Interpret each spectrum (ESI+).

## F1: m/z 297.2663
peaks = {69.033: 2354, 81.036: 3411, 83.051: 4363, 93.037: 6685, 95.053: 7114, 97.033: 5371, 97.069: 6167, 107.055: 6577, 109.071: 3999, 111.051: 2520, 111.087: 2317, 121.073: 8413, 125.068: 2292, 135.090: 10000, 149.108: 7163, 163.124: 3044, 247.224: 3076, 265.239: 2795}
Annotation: Mass differences fit CH4O to 265.239. RT = 460 s

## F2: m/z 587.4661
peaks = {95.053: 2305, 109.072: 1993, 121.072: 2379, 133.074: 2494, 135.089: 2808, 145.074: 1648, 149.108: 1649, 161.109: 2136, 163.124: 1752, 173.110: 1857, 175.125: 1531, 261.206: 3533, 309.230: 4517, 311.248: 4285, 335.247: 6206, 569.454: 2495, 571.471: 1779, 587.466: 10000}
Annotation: Mass differences fit H2O to 569.454. RT = 464 s

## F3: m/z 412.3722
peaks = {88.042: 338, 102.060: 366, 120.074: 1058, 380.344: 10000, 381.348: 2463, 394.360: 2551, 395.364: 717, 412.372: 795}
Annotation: Mass differences fit H2O to 394.360, CH4O to 380.344. RT = 473 s

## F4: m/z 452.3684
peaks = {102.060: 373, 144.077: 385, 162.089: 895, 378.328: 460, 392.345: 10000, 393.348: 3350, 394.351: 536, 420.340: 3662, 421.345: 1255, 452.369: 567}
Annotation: Mass differences fit CH4O to 420.340, C2H4O2 to 392.345. RT = 476 s

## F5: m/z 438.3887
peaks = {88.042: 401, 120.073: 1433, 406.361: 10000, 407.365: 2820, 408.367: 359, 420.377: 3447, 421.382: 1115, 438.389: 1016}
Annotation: Mass differences fit H2O to 420.377, CH4O to 406.361. RT = 476 s

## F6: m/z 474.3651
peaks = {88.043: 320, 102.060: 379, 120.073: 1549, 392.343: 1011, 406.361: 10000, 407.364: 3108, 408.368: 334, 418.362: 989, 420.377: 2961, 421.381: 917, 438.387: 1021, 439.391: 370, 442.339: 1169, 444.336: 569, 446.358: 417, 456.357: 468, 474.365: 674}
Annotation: Mass differences fit CH4O to 442.339, HCl to 438.387. RT = 481 s

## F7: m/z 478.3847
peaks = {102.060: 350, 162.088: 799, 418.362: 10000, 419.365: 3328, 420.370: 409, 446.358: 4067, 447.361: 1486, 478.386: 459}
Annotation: Mass differences fit CH4O to 446.358, C2H4O2 to 418.362. RT = 483 s

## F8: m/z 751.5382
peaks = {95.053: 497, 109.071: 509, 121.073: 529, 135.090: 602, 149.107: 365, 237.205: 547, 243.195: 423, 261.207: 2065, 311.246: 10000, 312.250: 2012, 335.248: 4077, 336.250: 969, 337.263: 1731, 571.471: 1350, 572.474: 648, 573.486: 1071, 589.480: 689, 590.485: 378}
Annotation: Mass differences fit C6H12O6 to 571.471. Formula candidates: C44H71N4O6+, score 0.11. RT = 487 s

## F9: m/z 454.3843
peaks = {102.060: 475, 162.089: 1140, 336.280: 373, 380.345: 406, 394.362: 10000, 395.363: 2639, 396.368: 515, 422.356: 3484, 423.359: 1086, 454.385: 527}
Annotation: Mass differences fit CH4O to 422.356, C2H4O2 to 394.362. RT = 506 s

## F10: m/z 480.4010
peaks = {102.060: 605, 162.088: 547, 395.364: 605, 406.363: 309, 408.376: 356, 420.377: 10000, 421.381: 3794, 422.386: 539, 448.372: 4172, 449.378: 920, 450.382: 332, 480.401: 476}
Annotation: Mass differences fit CH4O to 448.372, C2H4O2 to 420.377. RT = 509 s

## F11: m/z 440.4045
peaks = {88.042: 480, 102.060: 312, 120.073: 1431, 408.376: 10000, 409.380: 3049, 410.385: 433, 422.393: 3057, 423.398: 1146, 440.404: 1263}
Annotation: Mass differences fit H2O to 422.393, CH4O to 408.376. RT = 510 s

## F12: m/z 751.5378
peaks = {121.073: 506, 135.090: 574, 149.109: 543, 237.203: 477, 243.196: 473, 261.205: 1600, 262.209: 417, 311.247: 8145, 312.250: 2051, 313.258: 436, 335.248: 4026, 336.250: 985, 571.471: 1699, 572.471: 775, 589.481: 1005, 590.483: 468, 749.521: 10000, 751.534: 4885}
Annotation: Mass differences fit C6H10O5 to 589.481, C6H12O6 to 571.471. RT = 527 s

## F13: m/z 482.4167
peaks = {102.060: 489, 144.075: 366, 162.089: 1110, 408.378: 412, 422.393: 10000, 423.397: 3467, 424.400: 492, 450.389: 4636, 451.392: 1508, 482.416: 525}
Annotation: Mass differences fit CH4O to 450.389, C2H4O2 to 422.393. RT = 539 s

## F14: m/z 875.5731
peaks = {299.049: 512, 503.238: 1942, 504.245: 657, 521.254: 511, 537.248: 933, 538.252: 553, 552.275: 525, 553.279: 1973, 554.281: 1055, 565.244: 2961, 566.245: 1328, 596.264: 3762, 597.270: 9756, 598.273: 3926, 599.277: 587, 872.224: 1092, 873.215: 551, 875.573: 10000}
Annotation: Ion formula probably C54H75N4O6+. Estimated probability 0.67. RT = 571 s.
Annotated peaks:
- 504.245: C29H34N3O5+
- 521.254: C32H33N4O3+
- 537.248: C32H33N4O4+
- 552.275: C35H38NO5+
- 553.279: C33H37N4O4+
- 565.244: C33H33N4O5+
- 597.270: C34H37N4O6+
- 875.573: C54H75N4O6+ (precursor)

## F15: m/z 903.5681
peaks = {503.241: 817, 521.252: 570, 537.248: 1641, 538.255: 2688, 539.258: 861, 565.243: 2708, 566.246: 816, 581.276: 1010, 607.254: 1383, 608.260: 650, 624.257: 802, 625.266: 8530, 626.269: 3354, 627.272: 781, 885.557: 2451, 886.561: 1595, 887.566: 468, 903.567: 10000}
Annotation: Ion formula probably C55H75N4O7+. The call may need more than this one scan. Estimated probability 0.65. RT = 580 s.
Annotated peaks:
- 537.248: C32H33N4O4+
- 565.243: C33H33N4O5+
- 581.276: C34H37N4O5+
- 607.254: C35H35N4O6+
- 625.266: C35H37N4O7+
- 885.557: C55H73N4O6+ (loss of H2O)
- 903.567: C55H75N4O7+ (precursor)
Chance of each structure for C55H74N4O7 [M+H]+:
- C=Cc1c(C)c2cc3nc(c4c5nc(cc6[nH]c(cc1[nH]2)c(C)c6CC)C(C)=C5C(=O)OC4(O)C(=O)OC)C(CCC(=O)OCC=C(C)CCCC(C)CCCC(C)CCCC(C)C)C3C 11%
- none of these 89%

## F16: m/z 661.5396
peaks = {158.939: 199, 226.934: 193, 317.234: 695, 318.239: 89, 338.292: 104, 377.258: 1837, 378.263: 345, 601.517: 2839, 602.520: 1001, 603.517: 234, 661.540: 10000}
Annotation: Reads as inorganic or metal-containing ion. Estimated probability 0.80. RT = 668 s

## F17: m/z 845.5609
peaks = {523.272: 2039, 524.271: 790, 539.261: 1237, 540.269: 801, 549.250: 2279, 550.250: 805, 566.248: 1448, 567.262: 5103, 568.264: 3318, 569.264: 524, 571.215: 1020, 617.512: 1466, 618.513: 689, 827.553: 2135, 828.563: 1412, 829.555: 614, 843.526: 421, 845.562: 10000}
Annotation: Ion formula probably C53H73N4O5+. Likely class: Tetrapyrroles and derivatives. A better scan would help confirm this. Estimated probability 0.72. RT = 699 s.
Annotated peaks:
- 523.272: C32H35N4O3+
- 539.261: C32H35N4O4+
- 540.269: C34H38NO5+
- 549.250: C33H33N4O4+
- 567.262: C33H35N4O5+
- 827.553: C53H71N4O4+ (loss of H2O)
- 845.562: C53H73N4O5+ (precursor)

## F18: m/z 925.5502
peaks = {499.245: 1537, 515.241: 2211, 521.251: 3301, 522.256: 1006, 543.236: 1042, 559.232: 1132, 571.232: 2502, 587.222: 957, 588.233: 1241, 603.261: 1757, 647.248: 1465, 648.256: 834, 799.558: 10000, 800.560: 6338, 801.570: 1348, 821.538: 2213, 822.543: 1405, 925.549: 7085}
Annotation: [M+Na]+ of C55H74N4O7; probably C=Cc1c(C)c2cc3nc(c4c5nc(cc6[nH]c(cc1[nH]2)c(C)c6CC)C(C)=C5C(=O)OC4(O)C(=O)OC)C(CCC(=O)OCC=C(C)CCCC(C)CCCC(C)CCCC(C)C)C3C or a near isomer. Estimated probability 0.71. RT = 713 s.
Chance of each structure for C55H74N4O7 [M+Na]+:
- C=Cc1c(C)c2cc3nc(c4c5nc(cc6[nH]c(cc1[nH]2)c(C)c6CC)C(C)=C5C(=O)OC4(O)C(=O)OC)C(CCC(=O)OCC=C(C)CCCC(C)CCCC(C)CCCC(C)C)C3C 71%
- none of these 29%

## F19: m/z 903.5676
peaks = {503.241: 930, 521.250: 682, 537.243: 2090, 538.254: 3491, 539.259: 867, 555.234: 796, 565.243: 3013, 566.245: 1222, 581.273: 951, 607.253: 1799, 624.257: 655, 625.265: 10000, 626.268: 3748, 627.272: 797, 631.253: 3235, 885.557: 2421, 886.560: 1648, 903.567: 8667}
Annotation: Tentatively C=Cc1c(C)c2cc3nc(c4c5nc(cc6[nH]c(cc1[nH]2)c(C)c6CC)C(C)=C5C(=O)OC4(O)C(=O)OC)C(CCC(=O)OCC=C(C)CCCC(C)CCCC(C)CCCC(C)C)C3C or a related isomer (C55H74N4O7, [M+H]+). Another ion of the same compound would help confirm this. Estimated probability 0.65. RT = 720 s.
Annotated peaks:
- 537.243: C33H33N2O5+
- 555.234: C34H35O7+
- 565.243: C33H33N4O5+
- 581.273: C34H37N4O5+
- 607.253: C35H35N4O6+
- 625.265: C35H37N4O7+
- 885.557: C55H73N4O6+ (loss of H2O)
- 903.567: C55H75N4O7+ (precursor)

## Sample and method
Organism or sample type: Cyanobacteria
Instrument: maXis
Sample: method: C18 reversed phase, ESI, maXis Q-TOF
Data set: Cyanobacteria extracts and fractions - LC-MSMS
Tags: Cyanobacteria
